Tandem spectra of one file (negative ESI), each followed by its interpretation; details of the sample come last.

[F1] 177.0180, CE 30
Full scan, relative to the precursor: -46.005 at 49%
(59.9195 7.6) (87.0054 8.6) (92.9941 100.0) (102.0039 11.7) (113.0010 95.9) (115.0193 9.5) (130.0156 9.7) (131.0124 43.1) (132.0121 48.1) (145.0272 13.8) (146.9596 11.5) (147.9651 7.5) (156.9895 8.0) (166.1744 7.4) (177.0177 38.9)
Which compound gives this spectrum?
Precursor loses CH2O2 to 131.0124, CH2O2 + H2O to 113.0010. Formula: undetermined. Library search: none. Retention time: 16.3 min.

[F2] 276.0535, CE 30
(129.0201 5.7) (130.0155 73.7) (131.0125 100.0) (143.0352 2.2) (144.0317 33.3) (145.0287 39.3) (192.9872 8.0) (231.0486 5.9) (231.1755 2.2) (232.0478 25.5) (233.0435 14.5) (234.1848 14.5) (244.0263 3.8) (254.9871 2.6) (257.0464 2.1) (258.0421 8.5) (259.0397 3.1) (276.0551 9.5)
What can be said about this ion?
Tentative formulas, best first: C13H11ClN3O2-, score 0.24. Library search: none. Retention time: 16.4 min.

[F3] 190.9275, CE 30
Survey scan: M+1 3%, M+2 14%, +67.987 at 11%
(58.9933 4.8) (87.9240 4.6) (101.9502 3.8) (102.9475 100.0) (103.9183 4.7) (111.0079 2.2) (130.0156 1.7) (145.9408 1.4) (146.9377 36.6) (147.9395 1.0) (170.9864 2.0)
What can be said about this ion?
Likely inorganic or metal-containing ion. Confidence 0.80. Retention time: 16.4 min.

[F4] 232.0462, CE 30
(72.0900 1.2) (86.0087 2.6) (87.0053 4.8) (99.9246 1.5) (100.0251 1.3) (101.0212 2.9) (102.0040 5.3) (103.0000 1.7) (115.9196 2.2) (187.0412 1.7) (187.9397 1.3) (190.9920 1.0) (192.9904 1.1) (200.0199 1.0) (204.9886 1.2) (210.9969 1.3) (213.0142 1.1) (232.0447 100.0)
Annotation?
Tentative composition C8H10NO7-. This spectrum alone may not be enough to confirm it. Retention time: 16.4 min.

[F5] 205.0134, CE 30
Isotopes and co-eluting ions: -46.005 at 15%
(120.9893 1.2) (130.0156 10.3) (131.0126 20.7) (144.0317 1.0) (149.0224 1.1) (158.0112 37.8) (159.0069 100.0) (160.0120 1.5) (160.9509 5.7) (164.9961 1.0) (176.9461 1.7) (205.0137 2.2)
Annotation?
Tentative composition C10H5O5-. This ion alone may not settle the call. Confidence 0.76. Retention time: 16.3 min.

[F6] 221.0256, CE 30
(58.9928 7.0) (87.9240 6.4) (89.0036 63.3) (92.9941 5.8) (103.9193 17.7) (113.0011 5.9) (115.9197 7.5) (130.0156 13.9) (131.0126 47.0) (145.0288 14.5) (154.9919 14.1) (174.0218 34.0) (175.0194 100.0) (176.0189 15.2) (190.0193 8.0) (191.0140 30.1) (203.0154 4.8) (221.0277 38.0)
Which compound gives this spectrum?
Precursor loses CH2O to 191.0140, CH2O2 to 175.0194. Formula: undetermined. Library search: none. Retention time: 16.3 min.

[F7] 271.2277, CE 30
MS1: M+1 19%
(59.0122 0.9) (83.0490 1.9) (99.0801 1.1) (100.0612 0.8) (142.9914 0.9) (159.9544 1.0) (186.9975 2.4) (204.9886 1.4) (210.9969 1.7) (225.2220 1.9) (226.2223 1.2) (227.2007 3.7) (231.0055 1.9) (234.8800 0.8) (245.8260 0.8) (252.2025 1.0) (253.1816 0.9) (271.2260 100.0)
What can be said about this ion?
Tentative composition C16H31O3-. Retention time: 16.5 min.

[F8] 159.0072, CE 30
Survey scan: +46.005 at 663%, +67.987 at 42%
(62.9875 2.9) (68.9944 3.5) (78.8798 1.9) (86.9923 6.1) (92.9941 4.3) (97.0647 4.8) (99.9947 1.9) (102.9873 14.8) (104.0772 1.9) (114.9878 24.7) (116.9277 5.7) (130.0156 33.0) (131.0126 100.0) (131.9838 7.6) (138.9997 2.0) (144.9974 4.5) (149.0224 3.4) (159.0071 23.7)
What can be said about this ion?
Ion C9H3O3-, likely [M-H]- of C9H4O3; structure open. Confidence 0.83. Retention time: 16.4 min.

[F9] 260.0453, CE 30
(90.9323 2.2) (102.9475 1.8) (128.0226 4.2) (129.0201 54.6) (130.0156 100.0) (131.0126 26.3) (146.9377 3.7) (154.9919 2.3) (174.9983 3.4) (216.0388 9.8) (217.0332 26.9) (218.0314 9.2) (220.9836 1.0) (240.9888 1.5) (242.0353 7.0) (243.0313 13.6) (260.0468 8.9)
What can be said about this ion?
Formula: undetermined. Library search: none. Retention time: 16.4 min.

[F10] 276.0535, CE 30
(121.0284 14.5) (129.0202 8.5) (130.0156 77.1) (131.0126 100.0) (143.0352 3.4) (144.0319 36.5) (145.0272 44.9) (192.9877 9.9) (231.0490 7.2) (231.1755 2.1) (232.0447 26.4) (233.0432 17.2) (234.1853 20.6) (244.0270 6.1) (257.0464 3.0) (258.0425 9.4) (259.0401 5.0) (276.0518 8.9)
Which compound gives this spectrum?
Tentative formulas, best first: C13H11ClN3O2-, score 0.26. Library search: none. Retention time: 16.6 min.

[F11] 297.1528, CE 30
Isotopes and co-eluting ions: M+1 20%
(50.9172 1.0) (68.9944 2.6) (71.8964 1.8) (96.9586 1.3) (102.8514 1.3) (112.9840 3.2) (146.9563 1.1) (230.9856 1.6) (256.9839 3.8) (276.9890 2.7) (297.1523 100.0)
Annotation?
Tentative composition C16H25O3S-. This scan alone may not settle the call. Retention time: 16.3 min.

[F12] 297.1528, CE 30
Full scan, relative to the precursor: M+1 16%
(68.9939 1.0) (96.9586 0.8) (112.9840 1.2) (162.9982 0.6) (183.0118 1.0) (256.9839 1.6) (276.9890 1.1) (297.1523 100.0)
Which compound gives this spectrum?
Tentative composition C16H25O3S-. This scan alone may not settle the call. Retention time: 16.4 min.

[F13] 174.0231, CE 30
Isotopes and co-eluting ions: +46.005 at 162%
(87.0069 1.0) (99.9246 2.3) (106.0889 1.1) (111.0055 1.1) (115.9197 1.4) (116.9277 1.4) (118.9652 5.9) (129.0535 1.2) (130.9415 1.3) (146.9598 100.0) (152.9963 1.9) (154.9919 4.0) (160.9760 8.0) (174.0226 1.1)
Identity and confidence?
Likely inorganic or metal-containing ion. Confidence 0.80. Retention time: 16.4 min.

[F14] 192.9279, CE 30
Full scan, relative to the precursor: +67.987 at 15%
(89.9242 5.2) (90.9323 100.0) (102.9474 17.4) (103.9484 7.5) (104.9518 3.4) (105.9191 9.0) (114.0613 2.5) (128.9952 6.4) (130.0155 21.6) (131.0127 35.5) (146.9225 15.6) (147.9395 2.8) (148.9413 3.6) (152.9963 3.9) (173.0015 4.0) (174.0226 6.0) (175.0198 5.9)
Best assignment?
Likely inorganic or metal-containing ion. Confidence 0.80. Retention time: 16.4 min.

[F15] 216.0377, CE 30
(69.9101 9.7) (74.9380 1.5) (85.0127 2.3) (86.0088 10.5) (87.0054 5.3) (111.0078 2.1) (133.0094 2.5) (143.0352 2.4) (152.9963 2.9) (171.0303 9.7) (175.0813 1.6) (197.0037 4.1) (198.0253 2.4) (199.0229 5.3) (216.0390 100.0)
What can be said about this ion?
Precursor loses H2O to 198.0253. Formula: undetermined. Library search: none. Retention time: 16.4 min.

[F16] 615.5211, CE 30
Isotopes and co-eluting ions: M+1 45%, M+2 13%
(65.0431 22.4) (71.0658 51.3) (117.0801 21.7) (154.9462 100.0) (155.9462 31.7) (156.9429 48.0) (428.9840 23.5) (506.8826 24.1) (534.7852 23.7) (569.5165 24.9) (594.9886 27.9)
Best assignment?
Likely inorganic or metal-containing ion. Confidence 0.65. Retention time: 16.5 min.

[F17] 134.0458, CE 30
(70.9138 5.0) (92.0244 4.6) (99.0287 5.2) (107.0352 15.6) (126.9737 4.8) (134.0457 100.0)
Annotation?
Tentative composition C4H8NO4-. Retention time: 16.4 min.

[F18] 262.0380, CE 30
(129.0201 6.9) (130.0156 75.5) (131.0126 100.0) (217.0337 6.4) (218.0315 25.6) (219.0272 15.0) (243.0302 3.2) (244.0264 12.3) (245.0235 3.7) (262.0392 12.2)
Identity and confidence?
Likely metal adduct ion. Confidence 0.60. Retention time: 16.5 min.

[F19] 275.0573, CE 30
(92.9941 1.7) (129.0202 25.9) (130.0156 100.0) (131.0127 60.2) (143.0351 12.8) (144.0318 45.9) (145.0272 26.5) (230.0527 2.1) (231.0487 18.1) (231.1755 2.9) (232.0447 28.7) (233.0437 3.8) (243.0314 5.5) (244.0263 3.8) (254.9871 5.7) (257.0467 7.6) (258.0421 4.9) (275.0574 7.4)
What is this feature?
Probably not a sample metabolite as such: nickel adduct ion, NiC12H15N3O-. Confidence 0.51. Retention time: 16.4 min.

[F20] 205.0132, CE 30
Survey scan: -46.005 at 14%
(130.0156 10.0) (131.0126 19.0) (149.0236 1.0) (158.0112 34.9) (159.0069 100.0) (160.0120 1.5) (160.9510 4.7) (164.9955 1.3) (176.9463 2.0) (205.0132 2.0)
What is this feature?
Tentative composition C10H5O5-. This ion alone may not settle the call. Confidence 0.75. Retention time: 16.5 min.

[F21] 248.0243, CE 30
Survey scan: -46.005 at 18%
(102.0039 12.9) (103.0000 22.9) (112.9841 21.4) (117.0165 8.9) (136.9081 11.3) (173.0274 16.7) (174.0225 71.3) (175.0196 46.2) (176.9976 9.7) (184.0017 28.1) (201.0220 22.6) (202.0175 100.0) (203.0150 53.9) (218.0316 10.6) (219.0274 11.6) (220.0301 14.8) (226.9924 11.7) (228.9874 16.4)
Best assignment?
Precursor loses CH2O2 to 202.0175, C2H2O3 to 174.0225. Formula: undetermined. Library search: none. Retention time: 16.4 min.

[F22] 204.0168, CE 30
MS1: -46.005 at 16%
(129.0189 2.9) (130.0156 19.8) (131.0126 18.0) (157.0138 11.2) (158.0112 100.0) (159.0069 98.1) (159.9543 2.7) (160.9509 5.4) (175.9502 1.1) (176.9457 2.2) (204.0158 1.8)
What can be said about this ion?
Precursor loses CH2O2 to 158.0112, C2H2O3 to 130.0156. Formula: undetermined. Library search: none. Retention time: 16.3 min.

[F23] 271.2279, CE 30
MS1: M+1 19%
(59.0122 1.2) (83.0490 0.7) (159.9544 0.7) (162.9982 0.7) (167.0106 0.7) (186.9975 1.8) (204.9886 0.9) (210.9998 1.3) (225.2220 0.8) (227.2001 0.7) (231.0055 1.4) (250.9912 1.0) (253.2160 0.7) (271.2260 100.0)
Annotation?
Tentative composition C16H31O3-. Retention time: 16.3 min.

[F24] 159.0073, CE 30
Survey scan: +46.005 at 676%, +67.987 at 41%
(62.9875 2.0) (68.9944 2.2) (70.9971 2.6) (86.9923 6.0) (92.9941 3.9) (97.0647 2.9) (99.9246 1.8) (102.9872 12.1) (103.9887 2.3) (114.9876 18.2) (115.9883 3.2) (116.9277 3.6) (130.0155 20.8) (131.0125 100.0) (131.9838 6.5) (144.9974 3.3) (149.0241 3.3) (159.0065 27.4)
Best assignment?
Ion C9H3O3-, likely [M-H]- of C9H4O3; structure open. Confidence 0.83. Retention time: 16.3 min.

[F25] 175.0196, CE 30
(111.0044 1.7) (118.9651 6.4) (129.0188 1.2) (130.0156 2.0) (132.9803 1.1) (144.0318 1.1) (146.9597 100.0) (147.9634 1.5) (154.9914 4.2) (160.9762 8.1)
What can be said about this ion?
Likely inorganic or metal-containing ion. Confidence 0.80. Retention time: 16.2 min.

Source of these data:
Organism or sample type: Homo sapiens
Instrument: Agilent 6545 QTOF
Preparation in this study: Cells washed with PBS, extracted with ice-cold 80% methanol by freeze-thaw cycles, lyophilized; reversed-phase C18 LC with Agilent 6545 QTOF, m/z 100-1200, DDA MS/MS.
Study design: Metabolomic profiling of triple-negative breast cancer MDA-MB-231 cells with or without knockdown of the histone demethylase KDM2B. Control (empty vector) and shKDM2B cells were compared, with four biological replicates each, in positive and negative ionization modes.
Strain: MDA-MB-231
Material: breast cancer cells
Genotype: control (empty vector)
Extract: 80% methanol
Title: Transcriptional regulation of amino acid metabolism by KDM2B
